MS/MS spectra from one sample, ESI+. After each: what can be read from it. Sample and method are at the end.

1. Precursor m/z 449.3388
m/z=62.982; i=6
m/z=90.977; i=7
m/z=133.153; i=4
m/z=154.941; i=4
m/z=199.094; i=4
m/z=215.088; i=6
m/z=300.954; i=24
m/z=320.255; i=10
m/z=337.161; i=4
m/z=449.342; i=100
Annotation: The ion is C29H46NaO2+. Another ion of the same compound would help confirm this. RT = 8.3 min Collision energy 40.

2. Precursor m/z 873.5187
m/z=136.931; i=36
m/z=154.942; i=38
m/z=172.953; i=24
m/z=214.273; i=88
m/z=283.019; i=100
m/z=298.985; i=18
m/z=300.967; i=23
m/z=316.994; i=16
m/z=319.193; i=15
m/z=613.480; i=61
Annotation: Formula: undetermined. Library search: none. RT = 8.3 min Collision energy 40.

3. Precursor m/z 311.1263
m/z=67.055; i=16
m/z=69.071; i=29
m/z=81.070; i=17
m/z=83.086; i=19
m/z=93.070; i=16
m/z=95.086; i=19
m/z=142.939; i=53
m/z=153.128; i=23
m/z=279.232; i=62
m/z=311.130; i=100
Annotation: Small ions: 153.128 C10H17O+, 95.086 C7H11+, 93.070 C7H9+, 83.086 C6H11+, 81.070 C6H9+, 69.071 C5H9+, 67.055 C5H7+. Formula: undetermined. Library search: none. The spectrum may be mixed. RT = 8.2 min Collision energy 40.

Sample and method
Species: Triticum aestivum
MS platform: Thermo Q Exactive HF-X Orbitrap
Sample: method: positive polarity, C18; strain: Zhoumai 22; extract: 80% methanol; material: grain; sample source: wheat grains; chromatography: Reversed phase; Thermo Hypersil GOLD C18 (100 x 2.1mm, 1.9um)
Data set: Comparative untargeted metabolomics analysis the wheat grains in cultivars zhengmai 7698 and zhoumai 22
